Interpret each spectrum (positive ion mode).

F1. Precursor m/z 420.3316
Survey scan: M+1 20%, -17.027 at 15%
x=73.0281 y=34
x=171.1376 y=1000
[M+NH4]+ of C22H42O6; best candidate, uncertain: Triethylene glycol bis(2-ethylhexanoate), CCCCC(CC)C(=O)OCCOCCOCCOC(=O)C(CC)CCCC. Confidence 0.60. Retention time: 156 s. Collision energy 35.
Structure candidates for C22H42O6 [M+NH4]+, most likely first: Triethylene glycol bis(2-ethylhexanoate), CCCCC(CC)C(=O)OCCOCCOCCOC(=O)C(CC)CCCC 0.60 | other 0.40
Annotated peaks: 171.1376 C10H19O2+

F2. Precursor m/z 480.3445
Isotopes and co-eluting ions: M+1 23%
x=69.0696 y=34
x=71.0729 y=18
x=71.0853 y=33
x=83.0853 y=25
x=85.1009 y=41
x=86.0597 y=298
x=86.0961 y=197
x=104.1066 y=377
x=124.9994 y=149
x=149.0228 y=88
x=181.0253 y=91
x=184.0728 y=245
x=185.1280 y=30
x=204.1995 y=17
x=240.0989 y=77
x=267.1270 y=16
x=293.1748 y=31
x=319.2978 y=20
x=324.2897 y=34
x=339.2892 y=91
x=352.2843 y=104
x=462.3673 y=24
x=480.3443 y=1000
C24H51NO6P+; most likely C24H50NO6P as [M+H]+. No structure assigned. Confidence 0.85. Retention time: 156 s. Collision energy 35.
Annotated peaks: 480.3443 precursor | 352.2843 C21H38NO3+ | 339.2892 C21H39O3+ | 324.2897 C20H38NO2+ | 319.2978 C22H39O+ | 240.0989 C8H19NO5P+ | 184.0728 C5H15NO4P+ | 181.0253 C5H10O5P+ | 149.0228 C8H5O3+ | 124.9994 C2H6O4P+ | 104.1066 C5H14NO+ | 86.0961 C5H12N+ | 86.0597 C4H8NO+ | 85.1009 C6H13+ | 83.0853 C6H11+ | 71.0853 C5H11+ | 69.0696 C5H9+

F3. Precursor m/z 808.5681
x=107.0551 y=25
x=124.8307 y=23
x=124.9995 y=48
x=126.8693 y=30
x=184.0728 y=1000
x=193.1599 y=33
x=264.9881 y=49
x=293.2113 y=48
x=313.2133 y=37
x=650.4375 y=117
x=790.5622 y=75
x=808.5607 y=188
C42H83NO11P+; most likely C42H82NO11P as [M+H]+. No structure assigned. Likely class: Glycerophospholipids. Confidence 0.75. Retention time: 155 s. Collision energy 35.
Structure candidates for C42H82NO11P [M+H]+, most likely first: CCCCCCCCCCCCCCCC(=O)OCC(COP(=O)([O-])OCC[N+](C)(C)C)OC(=O)CCCCCCCC1OOC(CCCCCCCC)O1 0.44 | other 0.56
Annotated peaks: 808.5607 precursor | 650.4375 C33H65NO9P+ | 293.2113 C18H29O3+ | 264.9881 C11H6O6P+ | 184.0728 C5H15NO4P+ | 124.9995 C2H6O4P+

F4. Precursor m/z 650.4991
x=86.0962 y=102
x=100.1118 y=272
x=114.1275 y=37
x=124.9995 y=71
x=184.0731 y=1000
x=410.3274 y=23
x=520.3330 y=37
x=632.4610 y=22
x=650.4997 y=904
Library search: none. Formula: undetermined. Fragments with one fitting formula: 100.1118 C6H14N+, 86.0962 C5H12N+. The spectrum may be mixed. Retention time: 150 s. Collision energy 35.

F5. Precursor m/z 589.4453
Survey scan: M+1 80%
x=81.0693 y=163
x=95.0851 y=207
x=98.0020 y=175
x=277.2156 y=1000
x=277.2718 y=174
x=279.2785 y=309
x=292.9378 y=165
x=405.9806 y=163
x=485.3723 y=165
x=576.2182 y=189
Ion formula C36H61O6+; adduct and structure open. A better scan would help confirm this. Confidence 0.94. Retention time: 153 s. Collision energy 35.
Annotated peaks: 277.2156 C18H29O2+ | 95.0851 C7H11+ | 81.0693 C6H9+

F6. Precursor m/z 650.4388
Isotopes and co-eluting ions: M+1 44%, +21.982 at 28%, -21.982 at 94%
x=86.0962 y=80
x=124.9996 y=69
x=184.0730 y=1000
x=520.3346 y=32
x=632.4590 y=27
A weak lead: PC 25:1;O, C33H65NO9P, [M]+. Confidence 0.69. Retention time: 148 s. Collision energy 35.
Annotated peaks: 184.0730 C5H15NO4P+ | 124.9996 C2H6O4P+ | 86.0962 C5H12N+

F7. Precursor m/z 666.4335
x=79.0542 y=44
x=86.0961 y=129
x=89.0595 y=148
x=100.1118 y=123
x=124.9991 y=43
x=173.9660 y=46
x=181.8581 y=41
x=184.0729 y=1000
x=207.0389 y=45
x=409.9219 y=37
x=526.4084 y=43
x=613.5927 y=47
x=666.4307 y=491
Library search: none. Formula: undetermined. Fragments with one fitting formula: 100.1118 C6H14N+, 89.0595 C4H9O2+, 86.0961 C5H12N+. Retention time: 148 s. Collision energy 35.

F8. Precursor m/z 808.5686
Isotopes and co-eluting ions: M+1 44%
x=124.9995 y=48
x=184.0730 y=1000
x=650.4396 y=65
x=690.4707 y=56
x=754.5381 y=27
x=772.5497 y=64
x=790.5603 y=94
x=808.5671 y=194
C42H83NO11P+; most likely C42H82NO11P as [M+H]+. No structure assigned. Likely class: Glycerophospholipids. Confidence 0.77. Retention time: 152 s. Collision energy 35.
Structure candidates for C42H82NO11P [M+H]+, most likely first: CCCCCCCCCCCCCCCC(=O)OCC(COP(=O)([O-])OCC[N+](C)(C)C)OC(=O)CCCCCCCC1OOC(CCCCCCCC)O1 0.44 | other 0.56
Annotated peaks: 808.5671 precursor | 690.4707 C36H69NO9P+ | 650.4396 C33H65NO9P+ | 184.0730 C5H15NO4P+ | 124.9995 C2H6O4P+

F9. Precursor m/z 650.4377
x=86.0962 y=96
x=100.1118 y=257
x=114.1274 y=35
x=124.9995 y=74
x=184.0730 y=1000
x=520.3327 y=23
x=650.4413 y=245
A weak lead: PC 25:1;O, C33H65NO9P, [M]+. Confidence 0.67. The spectrum may be mixed. Retention time: 151 s. Collision energy 35.
Annotated peaks: 650.4413 precursor | 184.0730 C5H15NO4P+ | 124.9995 C2H6O4P+ | 100.1118 C6H14N+ | 86.0962 C5H12N+

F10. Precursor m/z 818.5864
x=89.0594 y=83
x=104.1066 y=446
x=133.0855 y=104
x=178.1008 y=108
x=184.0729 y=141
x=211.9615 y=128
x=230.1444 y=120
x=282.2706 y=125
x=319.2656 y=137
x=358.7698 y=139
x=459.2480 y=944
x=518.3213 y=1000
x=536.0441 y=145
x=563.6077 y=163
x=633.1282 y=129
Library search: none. Formula: undetermined. Fragments with one fitting formula: 133.0855 C6H13O3+, 104.1066 C5H14NO+, 89.0594 C4H9O2+. Possible markers: 104.1066 (choline). Retention time: 151 s. Collision energy 35.

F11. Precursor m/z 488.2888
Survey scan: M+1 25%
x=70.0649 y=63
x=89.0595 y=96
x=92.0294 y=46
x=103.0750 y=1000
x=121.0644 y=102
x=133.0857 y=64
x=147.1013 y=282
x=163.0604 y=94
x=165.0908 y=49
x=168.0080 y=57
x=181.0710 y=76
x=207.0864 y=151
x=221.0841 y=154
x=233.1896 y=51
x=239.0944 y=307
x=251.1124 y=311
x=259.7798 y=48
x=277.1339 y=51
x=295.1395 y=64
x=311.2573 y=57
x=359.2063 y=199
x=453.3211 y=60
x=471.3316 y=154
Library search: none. Formula: undetermined. Fragments with one fitting formula: 147.1013 C7H15O3+, 133.0857 C6H13O3+, 121.0644 C8H9O+, 103.0750 C5H11O2+, 89.0595 C4H9O2+, 70.0649 C4H8N+. Retention time: 157 s. Collision energy 35.

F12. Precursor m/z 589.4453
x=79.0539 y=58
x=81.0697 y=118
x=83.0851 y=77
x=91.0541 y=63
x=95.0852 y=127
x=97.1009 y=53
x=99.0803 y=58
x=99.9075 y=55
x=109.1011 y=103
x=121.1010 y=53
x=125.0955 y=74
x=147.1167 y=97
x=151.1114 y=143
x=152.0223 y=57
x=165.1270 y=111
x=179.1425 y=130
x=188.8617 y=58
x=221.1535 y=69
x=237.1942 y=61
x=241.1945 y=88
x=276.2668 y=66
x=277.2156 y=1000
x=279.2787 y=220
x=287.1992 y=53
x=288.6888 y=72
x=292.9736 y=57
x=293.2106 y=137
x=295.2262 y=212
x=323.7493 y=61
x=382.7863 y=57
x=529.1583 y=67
Best ion formula, uncertain: C36H61O6+. Confidence 0.56. Retention time: 149 s. Collision energy 35.
Annotated peaks: 295.2262 C18H31O3+ | 293.2106 C18H29O3+ | 287.1992 C19H27O2+ | 277.2156 C18H29O2+ | 241.1945 C18H25+ | 221.1535 C14H21O2+ | 179.1425 C12H19O+ | 165.1270 C11H17O+ | 151.1114 C10H15O+ | 147.1167 C11H15+ | 125.0955 C8H13O+ | 121.1010 C9H13+ | 109.1011 C8H13+ | 99.0803 C6H11O+ | 97.1009 C7H13+ | 95.0852 C7H11+ | 91.0541 C7H7+ | 83.0851 C6H11+ | 81.0697 C6H9+ | 79.0539 C6H7+

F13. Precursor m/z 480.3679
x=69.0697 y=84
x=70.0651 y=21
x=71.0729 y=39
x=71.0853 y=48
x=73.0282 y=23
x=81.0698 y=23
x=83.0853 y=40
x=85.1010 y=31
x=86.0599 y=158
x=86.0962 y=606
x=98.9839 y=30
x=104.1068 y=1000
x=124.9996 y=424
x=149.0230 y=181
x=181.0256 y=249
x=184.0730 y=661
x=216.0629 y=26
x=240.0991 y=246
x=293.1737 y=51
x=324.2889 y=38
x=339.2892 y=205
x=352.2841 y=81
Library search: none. Formula: undetermined. Fragments with one fitting formula: 104.1068 C5H14NO+, 86.0962 C5H12N+, 86.0599 C4H8NO+, 69.0697 C5H9+. Possible markers: 104.1068 (choline). The spectrum may be mixed. Retention time: 155 s. Collision energy 35.

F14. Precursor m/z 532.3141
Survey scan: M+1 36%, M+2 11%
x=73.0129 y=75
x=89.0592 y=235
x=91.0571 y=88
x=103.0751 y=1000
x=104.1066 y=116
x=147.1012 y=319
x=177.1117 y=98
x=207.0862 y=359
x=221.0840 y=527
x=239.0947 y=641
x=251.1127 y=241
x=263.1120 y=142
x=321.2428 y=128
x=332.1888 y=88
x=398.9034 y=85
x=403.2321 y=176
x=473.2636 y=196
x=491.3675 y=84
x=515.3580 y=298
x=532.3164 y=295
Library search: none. Tentative formulas, best first: C23H50NO10S+, score 0.10. Fragments with one fitting formula: 147.1012 C7H15O3+, 104.1066 C5H14NO+, 103.0751 C5H11O2+, 89.0592 C4H9O2+. Possible markers: 89.0592 (polyethylene glycol unit). Retention time: 153 s. Collision energy 35.

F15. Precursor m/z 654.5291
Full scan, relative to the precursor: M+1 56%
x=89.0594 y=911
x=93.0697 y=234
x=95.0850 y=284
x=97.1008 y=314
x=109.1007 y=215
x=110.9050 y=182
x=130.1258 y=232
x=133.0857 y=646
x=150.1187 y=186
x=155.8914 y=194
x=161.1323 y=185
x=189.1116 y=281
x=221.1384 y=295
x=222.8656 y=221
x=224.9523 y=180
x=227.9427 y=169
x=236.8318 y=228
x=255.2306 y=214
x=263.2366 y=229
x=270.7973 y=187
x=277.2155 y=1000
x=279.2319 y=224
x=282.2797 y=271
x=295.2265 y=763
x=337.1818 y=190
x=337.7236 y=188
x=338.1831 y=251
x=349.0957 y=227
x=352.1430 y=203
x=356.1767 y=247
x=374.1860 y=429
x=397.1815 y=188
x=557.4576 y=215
Best ion formula, uncertain: C38H72NO7+. Confidence 0.52. Retention time: 148 s. Collision energy 35.
Annotated peaks: 295.2265 C18H31O3+ | 279.2319 C18H31O2+ | 277.2155 C18H29O2+ | 263.2366 C18H31O+ | 255.2306 C16H31O2+ | 189.1116 C9H17O4+ | 161.1323 C12H17+ | 109.1007 C8H13+ | 97.1008 C7H13+ | 95.0850 C7H11+ | 93.0697 C7H9+

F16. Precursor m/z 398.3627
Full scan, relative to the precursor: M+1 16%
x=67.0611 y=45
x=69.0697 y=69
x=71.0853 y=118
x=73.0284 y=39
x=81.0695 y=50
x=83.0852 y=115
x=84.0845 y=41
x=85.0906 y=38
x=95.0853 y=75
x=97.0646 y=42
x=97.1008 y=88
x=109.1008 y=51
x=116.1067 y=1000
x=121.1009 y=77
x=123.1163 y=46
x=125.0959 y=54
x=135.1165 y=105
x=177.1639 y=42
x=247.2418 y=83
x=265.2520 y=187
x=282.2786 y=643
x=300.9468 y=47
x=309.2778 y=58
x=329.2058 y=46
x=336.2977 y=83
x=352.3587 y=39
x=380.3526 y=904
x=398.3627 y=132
A weak lead: Cer 24:1;O2, C24H47NO3, [M+H]+. Confidence 0.51. Retention time: 153 s. Collision energy 35.
Annotated peaks: 398.3627 precursor | 380.3526 C24H46NO2+ (H2O lost) | 309.2778 C20H37O2+ (C4H11NO lost) | 282.2786 C18H36NO+ | 265.2520 C18H33O+ | 177.1639 C13H21+ | 135.1165 C10H15+ | 125.0959 C8H13O+ | 123.1163 C9H15+ | 121.1009 C9H13+ | 116.1067 C6H14NO+ | 109.1008 C8H13+ | 97.1008 C7H13+ | 97.0646 C6H9O+ | 95.0853 C7H11+ | 83.0852 C6H11+ | 81.0695 C6H9+ | 71.0853 C5H11+ | 69.0697 C5H9+

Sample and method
Instrument: Obitrap ID-X Tribrid
Run type: pooled QC
Method: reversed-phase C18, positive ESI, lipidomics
This injection: material: Bone
Title: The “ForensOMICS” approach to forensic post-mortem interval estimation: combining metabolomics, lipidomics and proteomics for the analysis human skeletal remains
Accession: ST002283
